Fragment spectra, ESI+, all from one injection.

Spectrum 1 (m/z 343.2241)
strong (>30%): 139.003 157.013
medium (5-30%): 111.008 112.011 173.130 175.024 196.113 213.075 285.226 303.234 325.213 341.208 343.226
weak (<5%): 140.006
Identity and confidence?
Tentative composition C20H32NaO3+. This scan alone may not settle the call. Much of the strong signal is not assigned to this ion. Elutes at 458 s.

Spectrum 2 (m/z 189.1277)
strong (>30%): 119.086 [C9H11+ loss of C4H6O] 156.094 [C12H12+•] 189.128 [precursor]
medium (5-30%): 103.053 [C8H7+ loss of C5H10O] 105.071 [C8H9+ loss of C5H8O] 128.059 133.063 141.069 [C11H9+ loss of C2H8O] 143.084 144.095 147.119 160.084 171.117 [C13H15+ loss of H2O] 172.119
Best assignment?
Ion C13H17O+, likely [M+H]+ of C13H16O; structure open. Estimated probability 0.77. Elutes at 279 s.
Ranked candidates for C13H16O [M+H]+: 2,2,5,7-tetramethyl-3H-inden-1-one, Cc1cc(C)c2c(c1)CC(C)(C)C2=O 0.07; 3,5,8-trimethyl-3,4-dihydro-2H-naphthalen-1-one, Cc1ccc(C)c2c1CC(C)CC2=O 0.05; 3,6,8-trimethyl-3,4-dihydro-2H-naphthalen-1-one, Cc1cc(C)c2c(c1)CC(C)CC2=O 0.04; 2,5,8-trimethyl-3,4-dihydro-2H-naphthalen-1-one, Cc1ccc(C)c2c1CCC(C)C2=O 0.04; something else 0.80

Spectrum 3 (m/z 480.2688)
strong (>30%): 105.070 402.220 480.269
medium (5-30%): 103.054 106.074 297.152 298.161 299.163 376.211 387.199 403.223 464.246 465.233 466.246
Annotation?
Candidate ion formulas, none certain: C28H38N3O2S+ 0.27. Losses from the precursor: C6H6 to 402.220. Small ions: 105.070 C8H9+, 103.054 C8H7+. Elutes at 555 s.

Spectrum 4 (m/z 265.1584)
strong (>30%): 232.123 [C18H16+•] 265.158 [precursor]
medium (5-30%): 181.100 [C14H13+ loss of C5H8O] 186.113 201.088 203.082 204.094 [C16H12+•] 207.077 207.110 217.101 [C17H13+ loss of C2H8O] 218.107 219.118 233.130 247.147 [C19H19+ loss of H2O]
What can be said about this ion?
Tentative composition C19H21O+. Estimated probability 0.79. Elutes at 404 s.

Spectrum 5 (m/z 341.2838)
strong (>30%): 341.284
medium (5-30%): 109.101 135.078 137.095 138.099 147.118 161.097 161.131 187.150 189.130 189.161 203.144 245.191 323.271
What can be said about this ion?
Tentative composition C24H37O+. Elutes at 557 s.

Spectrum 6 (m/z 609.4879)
strong (>30%): 259.242 [C19H31+] 305.248 [C20H33O2+]
medium (5-30%): 135.115 149.130 177.164 [C13H21+] 189.165 [C14H21+] 203.179 [C15H23+] 260.245 287.238 [C20H31O+] 305.187 306.250 609.484 [precursor]
weak (<5%): 125.136 307.256
Annotation?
Tentatively the lipid FA 20:4 (C20H32O2, [2M+H]+). Another ion of the same compound would help confirm this. Estimated probability 0.51. Elutes at 485 s.

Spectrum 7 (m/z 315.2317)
strong (>30%): 315.231 [precursor]
medium (5-30%): 117.069 [C9H9+ loss of C12H22O2] 129.070 [C10H9+ loss of C11H22O2] 131.086 [C10H11+ loss of C11H20O2] 133.100 [C10H13+ loss of C11H18O2] 149.059 [C9H9O2+ loss of C12H22] 159.117 [C12H15+ loss of C9H16O2] 173.132 [C13H17+ loss of C8H14O2] 181.101 199.149 [C15H19+ loss of C6H12O2] 223.151 239.186 253.199 255.214
Which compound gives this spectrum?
Ion C21H31O2+, likely [M+H]+ of C21H30O2; structure open. Estimated probability 0.70. Elutes at 504 s.

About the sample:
Organism or sample type: Cyanobacteria
MS platform: maXis
Study: Cyanobacteria Plate 32 33 34
